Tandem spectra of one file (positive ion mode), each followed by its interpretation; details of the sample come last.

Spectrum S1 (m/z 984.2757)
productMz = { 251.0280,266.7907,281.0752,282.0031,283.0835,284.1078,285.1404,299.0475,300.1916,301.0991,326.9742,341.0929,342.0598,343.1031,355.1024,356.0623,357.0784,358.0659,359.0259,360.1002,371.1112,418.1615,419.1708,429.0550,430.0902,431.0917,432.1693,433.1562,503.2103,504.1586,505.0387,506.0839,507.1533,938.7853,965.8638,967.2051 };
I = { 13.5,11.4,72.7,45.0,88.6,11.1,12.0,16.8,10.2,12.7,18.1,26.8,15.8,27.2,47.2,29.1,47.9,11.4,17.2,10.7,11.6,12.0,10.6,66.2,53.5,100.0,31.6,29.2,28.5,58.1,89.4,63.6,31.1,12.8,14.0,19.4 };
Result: Reads as siloxane background ion. A better scan would help confirm this. Observed at 24.6 min.

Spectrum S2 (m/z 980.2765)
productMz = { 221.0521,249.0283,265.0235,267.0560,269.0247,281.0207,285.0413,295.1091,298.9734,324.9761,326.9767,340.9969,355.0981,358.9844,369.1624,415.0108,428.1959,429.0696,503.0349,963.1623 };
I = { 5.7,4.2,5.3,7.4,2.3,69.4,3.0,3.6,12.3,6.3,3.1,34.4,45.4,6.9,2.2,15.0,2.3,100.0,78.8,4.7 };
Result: C45H51NNaO22+; most likely C45H51NO22 as [M+Na]+. No structure assigned. A better scan would help confirm this. Observed at 24.5 min.
Fragment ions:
  298.9734 C3H7O16+
  340.9969 C7H10NaO14+
  358.9844 C10H8NaO13+
  415.0108 C13H12NaO14+

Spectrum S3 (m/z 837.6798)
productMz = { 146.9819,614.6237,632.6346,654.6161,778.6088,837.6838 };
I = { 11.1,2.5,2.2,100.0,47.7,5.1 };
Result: Likely the lipid SM 42:1;O2 (C47H95N2O6P, [M+Na]+). Observed at 24.3 min.
Fragment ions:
  146.9819 C2H5NaO4P+
  778.6088 C44H86NNaO6P+ (C3H9N lost)
  837.6838 C47H95N2NaO6P+ precursor

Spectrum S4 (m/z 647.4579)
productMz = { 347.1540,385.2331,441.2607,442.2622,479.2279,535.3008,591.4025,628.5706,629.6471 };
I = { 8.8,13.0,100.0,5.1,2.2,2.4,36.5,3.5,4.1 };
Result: The ion is C42H64O3P+. A better scan would help confirm this. Much of the strong signal is not assigned to this ion. Observed at 24.6 min.

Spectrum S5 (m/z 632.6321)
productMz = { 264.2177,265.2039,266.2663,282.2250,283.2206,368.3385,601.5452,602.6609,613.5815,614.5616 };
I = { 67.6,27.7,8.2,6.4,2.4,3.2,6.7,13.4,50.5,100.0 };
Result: The ion is C42H82NO2+. A better scan would help confirm this. Much of the strong signal is not assigned to this ion. Observed at 24.4 min.

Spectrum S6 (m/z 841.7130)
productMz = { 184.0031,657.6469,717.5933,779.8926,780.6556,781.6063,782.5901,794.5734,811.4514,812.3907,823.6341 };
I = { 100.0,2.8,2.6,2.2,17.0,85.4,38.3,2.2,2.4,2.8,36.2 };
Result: Tentative composition C49H98N2O6P+. A better scan would help confirm this. Much of the strong signal is not assigned to this ion. Observed at 24.3 min.

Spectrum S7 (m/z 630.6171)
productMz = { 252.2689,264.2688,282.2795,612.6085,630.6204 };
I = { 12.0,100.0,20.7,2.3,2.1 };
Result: Tentatively the lipid Cer 42:2;O2 (C42H81NO3, [M+H-H2O]+). Observed at 24.4 min.
Fragment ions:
  252.2689 C17H34N+
  264.2688 C18H34N+
  282.2795 C18H36NO+
  630.6204 C42H80NO2+ precursor

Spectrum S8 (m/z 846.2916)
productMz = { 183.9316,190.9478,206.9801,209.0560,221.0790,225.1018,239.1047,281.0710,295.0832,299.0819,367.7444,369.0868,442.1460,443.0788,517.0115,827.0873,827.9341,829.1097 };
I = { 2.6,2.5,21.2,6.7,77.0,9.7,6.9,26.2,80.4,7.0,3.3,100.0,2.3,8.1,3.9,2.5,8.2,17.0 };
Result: Reads as siloxane background ion. A better scan would help confirm this. Observed at 24.5 min.

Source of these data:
Organism: Homo sapiens
Mass spectrometer: LTQ Velos ETD
Study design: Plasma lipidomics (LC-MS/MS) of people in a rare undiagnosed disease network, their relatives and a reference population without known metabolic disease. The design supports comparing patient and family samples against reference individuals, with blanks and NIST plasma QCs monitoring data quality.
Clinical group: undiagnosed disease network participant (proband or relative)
Material: blood plasma
Method: LC-MS/MS lipidomics positive mode
Study: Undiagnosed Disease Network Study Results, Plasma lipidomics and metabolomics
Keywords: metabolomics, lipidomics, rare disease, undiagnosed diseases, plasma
